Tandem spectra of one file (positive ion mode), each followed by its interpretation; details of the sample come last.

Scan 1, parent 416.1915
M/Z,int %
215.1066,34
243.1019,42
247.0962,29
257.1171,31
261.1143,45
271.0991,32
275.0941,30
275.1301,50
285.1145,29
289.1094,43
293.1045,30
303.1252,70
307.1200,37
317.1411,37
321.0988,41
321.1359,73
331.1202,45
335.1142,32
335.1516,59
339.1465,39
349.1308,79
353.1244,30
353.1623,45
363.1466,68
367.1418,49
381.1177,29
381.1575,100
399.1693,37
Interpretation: Ion formula probably C19H30NO9+. This ion alone may not settle the call. Retention 331 s.

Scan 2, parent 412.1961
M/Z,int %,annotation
215.1067,28,C14H15O2+ (loss of C6H15NO6)
231.1017,34,C14H15O3+ (loss of C6H15NO5)
245.1173,29,C15H17O3+ (loss of C5H13NO5)
259.0966,40,
273.1122,46,
277.1075,26,C15H17O5+ (loss of C5H13NO3)
287.0916,26,
287.1278,34,C17H19O4+ (loss of C3H11NO4)
291.1228,33,C16H19O5+ (loss of C4H11NO3)
301.1070,44,C17H17O5+ (loss of C3H13NO3)
301.1433,35,C18H21O4+ (loss of C2H9NO4)
305.1021,29,
305.1385,27,C17H21O5+ (loss of C3H9NO3)
315.1223,25,C18H19O5+ (loss of C2H11NO3)
315.1591,27,C19H23O4+ (loss of CH7NO4)
319.1176,69,C17H19O6+ (loss of C3H11NO2)
319.1540,25,C18H23O5+ (loss of C2H7NO3)
333.1332,59,C18H21O6+ (loss of C2H9NO2)
333.1703,33,C19H25O5+ (loss of CH5NO3)
337.1283,38,C17H21O7+ (loss of C3H9NO)
347.1124,48,
351.1435,58,C18H23O7+ (loss of C2H7NO)
361.1278,44,
361.1650,45,
365.1225,67,
379.1380,100,
379.1765,63,
397.1456,63,
Interpretation: Ion C20H30NO8+, likely [M+NH4]+ of C20H26O8; structure open. Retention 331 s.

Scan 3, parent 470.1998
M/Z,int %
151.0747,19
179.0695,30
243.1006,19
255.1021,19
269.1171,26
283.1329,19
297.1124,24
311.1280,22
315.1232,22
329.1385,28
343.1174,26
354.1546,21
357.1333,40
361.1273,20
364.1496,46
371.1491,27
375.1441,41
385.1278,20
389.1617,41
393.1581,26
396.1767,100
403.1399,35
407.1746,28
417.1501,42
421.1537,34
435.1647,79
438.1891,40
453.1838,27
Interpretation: The ion is C22H32NO10+. This scan alone may not settle the call. Retention 335 s.

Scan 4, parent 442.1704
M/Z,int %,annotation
241.1227,42,C16H17O2+
255.1018,36,
269.1176,40,C17H17O3+ (loss of C3H11NO7)
283.1332,37,C18H19O3+ (loss of C2H9NO7)
287.1284,45,C17H19O4+ (loss of C3H9NO6)
301.1078,47,C17H17O5+ (loss of C3H11NO5)
301.1438,47,C18H21O4+ (loss of C2H7NO6)
315.1230,43,C18H19O5+ (loss of C2H9NO5)
319.1180,37,C17H19O6+ (loss of C3H9NO4)
329.1389,77,C19H21O5+ (loss of CH7NO5)
333.1337,36,C18H21O6+ (loss of C2H7NO4)
343.1548,42,
347.1123,57,C18H19O7+ (loss of C2H9NO3)
347.1497,65,C19H23O6+ (loss of CH5NO4)
357.1341,42,
361.1279,56,C19H21O7+ (loss of CH7NO3)
361.1655,64,
375.1066,41,
375.1447,55,
379.1381,48,
379.1768,39,
389.1601,91,
393.1176,45,C19H21O9+ (loss of CH7NO)
393.1558,46,
407.1319,78,
407.1716,100,
425.1415,40,
425.1920,47,
Interpretation: Ion C20H28NO10+, likely [M+NH4]+ of C20H24O10; structure open. Retention 337 s.

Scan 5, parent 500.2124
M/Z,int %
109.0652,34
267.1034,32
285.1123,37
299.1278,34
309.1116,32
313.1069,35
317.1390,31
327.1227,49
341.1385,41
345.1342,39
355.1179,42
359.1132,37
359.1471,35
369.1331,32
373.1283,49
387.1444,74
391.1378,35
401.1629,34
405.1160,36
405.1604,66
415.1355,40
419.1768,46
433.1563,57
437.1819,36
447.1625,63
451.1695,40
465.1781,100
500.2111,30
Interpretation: Ion formula probably C23H34NO11+. Retention 340 s.

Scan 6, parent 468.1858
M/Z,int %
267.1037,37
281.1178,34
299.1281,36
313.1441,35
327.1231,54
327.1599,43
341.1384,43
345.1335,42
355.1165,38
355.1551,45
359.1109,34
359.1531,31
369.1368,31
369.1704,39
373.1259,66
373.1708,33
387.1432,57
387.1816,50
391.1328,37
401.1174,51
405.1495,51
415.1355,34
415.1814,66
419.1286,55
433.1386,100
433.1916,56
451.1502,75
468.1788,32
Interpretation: Ion formula probably C22H30NO10+. Retention 343 s.

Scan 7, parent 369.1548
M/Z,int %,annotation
145.1012,47,C11H13+
157.1013,51,C12H13+
161.0962,46,C11H13O+
173.0963,51,C12H13O+ (loss of C6H12O7)
175.0756,46,C11H11O2+ (loss of C7H14O6)
185.0960,51,C13H13O+ (loss of C5H12O7)
189.0912,48,C12H13O2+ (loss of C6H12O6)
203.1069,78,C13H15O2+ (loss of C5H10O6)
213.0915,51,
217.0857,51,C13H13O3+ (loss of C5H12O5)
217.1223,57,C14H17O2+ (loss of C4H8O6)
227.1065,49,C15H15O2+ (loss of C3H10O6)
231.1017,100,C14H15O3+ (loss of C4H10O5)
245.1169,94,C15H17O3+ (loss of C3H8O5)
249.1109,47,
259.0961,58,C15H15O4+ (loss of C3H10O4)
259.1337,56,C16H19O3+ (loss of C2H6O5)
263.1273,48,
273.1129,88,C16H17O4+ (loss of C2H8O4)
277.1106,51,
291.1234,76,C16H19O5+ (loss of C2H6O3)
305.1393,64,C17H21O5+ (loss of CH2O2 + H2O)
309.1900,73,
319.1185,61,C17H19O6+ (loss of CH6O2)
333.1334,46,C18H21O6+ (loss of 2 H2O)
337.1328,55,
351.1409,50,
352.1449,74,
Interpretation: Ion C18H25O8+, likely [M+H]+ of C18H24O8; structure open. Retention 344 s.

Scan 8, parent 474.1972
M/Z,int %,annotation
231.1013,34,C14H15O3+
259.0965,48,C15H15O4+
273.1127,44,
283.0965,35,
287.0916,45,
301.1074,66,
305.1024,40,
315.1228,44,C18H19O5+ (loss of C3H13NO6)
319.1176,76,
329.1021,55,C18H17O6+ (loss of C3H15NO5)
333.1338,58,C18H21O6+ (loss of C3H11NO5)
337.1287,35,C17H21O7+ (loss of C4H11NO4)
343.1179,34,C19H19O6+ (loss of C2H13NO5)
347.1128,71,C18H19O7+ (loss of C3H13NO4)
351.1445,38,C18H23O7+ (loss of C3H9NO4)
361.1281,83,C19H21O7+ (loss of C2H11NO4)
365.1227,63,C18H21O8+ (loss of C3H11NO3)
375.1458,34,C20H23O7+ (loss of CH9NO4)
379.1390,87,C19H23O8+ (loss of C2H9NO3)
389.1190,53,
393.1560,46,C20H25O8+ (loss of CH7NO3)
397.1506,35,C19H25O9+ (loss of C2H7NO2)
407.1315,100,
411.1663,46,C20H27O9+ (loss of CH5NO2)
421.1401,49,
421.1881,37,
425.1431,66,
439.1577,75,
Interpretation: Ion C21H32NO11+, likely [M+NH4]+ of C21H28O11; structure open. Retention 347 s.

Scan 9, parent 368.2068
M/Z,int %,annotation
94.0656,13,C6H8N+
95.0860,27,C7H11+
102.0554,26,C4H8NO2+
119.0858,5,C9H11+
145.1012,5,C11H13+
155.1066,9,C9H15O2+
173.0962,6,C12H13O+ (loss of C7H17NO5)
180.1019,7,C10H14NO2+ (loss of C9H16O4)
187.1118,7,C13H15O+ (loss of C6H15NO5)
205.1222,5,C13H17O2+ (loss of C6H13NO4)
216.1379,9,C14H18NO+ (loss of C5H12O5)
245.1172,5,
248.1644,9,C15H22NO2+ (loss of C4H8O4)
259.1324,7,C16H19O3+ (loss of C3H11NO3)
273.1118,5,C16H17O4+ (loss of C3H13NO2)
276.1595,4,C16H22NO3+ (loss of C3H8O3)
287.1277,5,C17H19O4+ (loss of C2H11NO2)
287.1638,5,C18H23O3+ (loss of CH7NO3)
305.1380,8,C17H21O5+ (loss of C2H9NO)
308.1854,100,C17H26NO4+ (loss of C2H4O2)
315.1591,5,C19H23O4+ (loss of 2 H2O + NH3)
319.1162,5,
333.1332,12,
333.1699,8,C19H25O5+ (loss of H2O + NH3)
336.1442,6,
351.1436,14,
351.1807,5,C19H27O6+ (loss of NH3)
368.2071,83,C19H30NO6+ precursor
Interpretation: Ion C19H30NO6+, likely [M+H]+ of C19H29NO6; structure open. Retention 347 s.

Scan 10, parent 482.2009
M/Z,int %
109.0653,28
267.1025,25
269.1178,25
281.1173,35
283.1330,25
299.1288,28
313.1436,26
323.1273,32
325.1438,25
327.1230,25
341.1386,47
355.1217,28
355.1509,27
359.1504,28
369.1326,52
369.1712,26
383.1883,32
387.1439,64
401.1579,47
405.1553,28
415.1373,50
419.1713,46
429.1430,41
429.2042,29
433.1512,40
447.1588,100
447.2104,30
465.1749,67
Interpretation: Ion C23H32NO10+, likely [M+NH4]+ of C23H28O10; structure open. Retention 352 s.

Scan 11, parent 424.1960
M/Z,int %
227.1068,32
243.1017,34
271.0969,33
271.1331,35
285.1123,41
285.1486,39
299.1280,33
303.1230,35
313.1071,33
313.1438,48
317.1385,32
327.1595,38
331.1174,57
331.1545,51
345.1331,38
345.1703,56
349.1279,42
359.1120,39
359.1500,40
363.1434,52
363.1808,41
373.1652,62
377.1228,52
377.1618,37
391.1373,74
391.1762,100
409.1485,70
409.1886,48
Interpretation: Likely metal adduct ion. Retention 359 s.

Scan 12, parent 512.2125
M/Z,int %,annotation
95.0495,40,C6H7O+
189.0922,33,C12H13O2+
243.1011,36,
267.1386,34,C18H19O2+
269.1175,41,C17H17O3+
295.1329,37,
297.1125,40,
311.1276,39,
325.1111,36,
325.1423,38,
329.1382,38,C19H21O5+ (loss of C5H13NO6)
339.1220,45,
339.1596,38,C21H23O4+ (loss of C3H11NO7)
357.1333,44,
371.1490,45,C21H23O6+ (loss of C3H11NO5)
385.1254,45,
399.1401,56,
403.1375,36,
417.1567,77,C22H25O8+ (loss of C2H9NO3)
427.1333,38,
431.1712,51,C23H27O8+ (loss of CH7NO3)
435.1686,37,
445.1483,73,
449.1849,36,
459.1503,44,
459.2053,44,
463.1646,43,
477.1709,100,
Interpretation: The ion is C24H34NO11+. Retention 359 s.

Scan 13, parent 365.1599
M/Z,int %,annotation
145.1013,37,C11H13+
157.1015,52,C12H13+
171.1168,53,C13H15+ (loss of C6H10O7)
173.0961,45,C12H13O+ (loss of C7H12O6)
185.0964,42,C13H13O+ (loss of C6H12O6)
199.1120,48,C14H15O+ (loss of C5H10O6)
203.1068,39,C13H15O2+ (loss of C6H10O5)
213.0910,42,C14H13O2+ (loss of C5H12O5)
213.1270,47,
217.1216,41,
227.1068,48,C15H15O2+ (loss of C4H10O5)
241.1225,74,C16H17O2+ (loss of C3H8O5)
245.1166,53,
255.1378,44,C17H19O2+ (loss of C2H6O5)
259.1323,65,
269.1169,51,C17H17O3+ (loss of C2H8O4)
273.1122,40,C16H17O4+ (loss of C3H8O3)
273.1482,46,C17H21O3+ (loss of C2H4O4)
283.1322,40,
287.1273,81,C17H19O4+ (loss of C2H6O3)
301.1430,75,C18H21O4+ (loss of CH2O2 + H2O)
305.1391,61,C17H21O5+ (loss of C2H4O2)
315.1219,47,
319.1534,61,
329.1373,48,
333.1375,57,
347.1483,95,
365.1607,100,C19H25O7+ precursor
Interpretation: Ion C19H25O7+, likely [M+H]+ of C19H24O7; structure open. Retention 360 s.

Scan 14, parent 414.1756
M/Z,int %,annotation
215.1069,37,C14H15O2+ (loss of C5H13NO7)
231.1018,47,C14H15O3+ (loss of C5H13NO6)
259.0971,55,
259.1333,39,C16H19O3+ (loss of C3H9NO6)
273.1127,54,C16H17O4+ (loss of C3H11NO5)
273.1484,39,C17H21O3+ (loss of C2H7NO6)
287.0919,42,C16H15O5+ (loss of C3H13NO4)
287.1280,40,C17H19O4+ (loss of C2H9NO5)
291.1230,49,C16H19O5+ (loss of C3H9NO4)
301.1074,55,C17H17O5+ (loss of C2H11NO4)
301.1435,56,C18H21O4+ (loss of CH7NO5)
305.1021,42,C16H17O6+ (loss of C3H11NO3)
305.1385,40,C17H21O5+ (loss of C2H7NO4)
315.1594,43,
319.1178,93,C17H19O6+ (loss of C2H9NO3)
319.1545,51,C18H23O5+ (loss of CH5NO4)
333.1334,57,C18H21O6+ (loss of CH7NO3)
333.1704,56,
337.1284,56,C17H21O7+ (loss of C2H7NO2)
347.1124,67,C18H19O7+ (loss of CH9NO2)
347.1497,52,
351.1437,74,C18H23O7+ (loss of CH5NO2)
361.1648,66,
365.1231,77,C18H21O8+ (loss of CH7NO)
379.1376,93,
379.1763,100,
397.1484,74,
397.1881,37,
Interpretation: Ion C19H28NO9+, likely [M+NH4]+ of C19H24O9; structure open. Retention 362 s.

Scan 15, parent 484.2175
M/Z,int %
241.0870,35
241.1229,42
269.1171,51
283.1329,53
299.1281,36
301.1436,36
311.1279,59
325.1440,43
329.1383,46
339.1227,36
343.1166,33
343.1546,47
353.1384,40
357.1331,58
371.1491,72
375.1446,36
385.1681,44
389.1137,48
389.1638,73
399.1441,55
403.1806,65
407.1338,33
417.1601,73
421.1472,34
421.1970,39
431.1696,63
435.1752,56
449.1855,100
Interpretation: The ion is C23H34NO10+. Retention 363 s.

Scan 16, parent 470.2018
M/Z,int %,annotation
227.1073,33,C15H15O2+
241.1226,28,C16H17O2+
255.1025,34,C16H15O3+
269.1174,39,
271.1331,29,C17H19O3+ (loss of C5H13NO7)
283.1330,32,
297.1128,51,
311.1281,34,C19H19O4+ (loss of C3H13NO6)
315.1231,52,
325.1071,30,C19H17O5+ (loss of C3H15NO5)
329.1389,54,C19H21O5+ (loss of C3H11NO5)
343.1182,40,C19H19O6+ (loss of C3H13NO4)
347.1498,39,C19H23O6+ (loss of C3H9NO4)
357.1331,62,C20H21O6+ (loss of C2H11NO4)
357.1708,35,C21H25O5+ (loss of CH7NO5)
361.1287,40,C19H21O7+ (loss of C3H11NO3)
371.1512,28,C21H23O6+ (loss of CH9NO4)
375.1443,81,C20H23O7+ (loss of C2H9NO3)
385.1241,33,
389.1598,46,C21H25O7+ (loss of CH7NO3)
393.1555,38,C20H25O8+ (loss of C2H7NO2)
403.1377,70,
407.1723,44,C21H27O8+ (loss of CH5NO2)
417.1470,51,
417.1947,29,
421.1503,75,C21H25O9+ (loss of CH7NO)
435.1607,100,
453.1752,56,C22H29O10+ (loss of NH3)
Interpretation: Ion C22H32NO10+, likely [M+NH4]+ of C22H28O10; structure open. Retention 364 s.

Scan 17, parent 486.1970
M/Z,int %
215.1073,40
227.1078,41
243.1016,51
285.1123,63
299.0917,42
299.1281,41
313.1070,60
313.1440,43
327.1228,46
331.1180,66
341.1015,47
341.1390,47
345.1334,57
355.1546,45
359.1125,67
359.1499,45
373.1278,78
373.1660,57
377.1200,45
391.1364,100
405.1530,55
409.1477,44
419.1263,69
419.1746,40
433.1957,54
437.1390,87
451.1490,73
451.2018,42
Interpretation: Ion formula probably C22H32NO11+. Retention 365 s.

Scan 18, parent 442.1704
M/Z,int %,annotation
227.1072,35,C15H15O2+
241.1225,32,C16H17O2+
269.1176,44,C17H17O3+ (loss of C3H11NO7)
273.1127,34,C16H17O4+ (loss of C4H11NO6)
283.1331,36,C18H19O3+ (loss of C2H9NO7)
287.0918,34,
287.1281,45,C17H19O4+ (loss of C3H9NO6)
301.1074,35,C17H17O5+ (loss of C3H11NO5)
301.1435,47,C18H21O4+ (loss of C2H7NO6)
311.1278,32,C19H19O4+ (loss of CH9NO6)
315.1231,46,C18H19O5+ (loss of C2H9NO5)
329.1389,66,C19H21O5+ (loss of CH7NO5)
333.1334,41,C18H21O6+ (loss of C2H7NO4)
347.1122,44,C18H19O7+ (loss of C2H9NO3)
347.1494,68,C19H23O6+ (loss of CH5NO4)
357.1333,34,
361.1649,54,
365.1606,36,C19H25O7+ (loss of CH3NO3)
375.1060,30,
375.1444,69,
379.1375,31,
379.1763,46,
389.1591,60,
393.1169,38,
393.1551,55,
407.1306,40,
407.1710,100,
425.1906,37,
Interpretation: Ion C20H28NO10+, likely [M+NH4]+ of C20H24O10; structure open. Retention 368 s.

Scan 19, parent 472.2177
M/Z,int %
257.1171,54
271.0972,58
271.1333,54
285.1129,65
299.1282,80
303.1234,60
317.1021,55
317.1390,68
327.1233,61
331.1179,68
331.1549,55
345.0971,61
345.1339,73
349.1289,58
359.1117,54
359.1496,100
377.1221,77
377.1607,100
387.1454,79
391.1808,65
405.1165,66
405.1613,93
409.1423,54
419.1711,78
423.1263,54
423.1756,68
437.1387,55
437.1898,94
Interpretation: Ion C22H34NO10+, likely [M+NH4]+ of C22H30O10; structure open. Much of the strong signal is not assigned to this ion. Retention 370 s.

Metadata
Source given for the study: environmental samples
Acquired on: Q Exactive
Preparation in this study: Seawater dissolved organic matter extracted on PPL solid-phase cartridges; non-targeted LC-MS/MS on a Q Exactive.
Extract: PPL solid-phase extraction
Setting: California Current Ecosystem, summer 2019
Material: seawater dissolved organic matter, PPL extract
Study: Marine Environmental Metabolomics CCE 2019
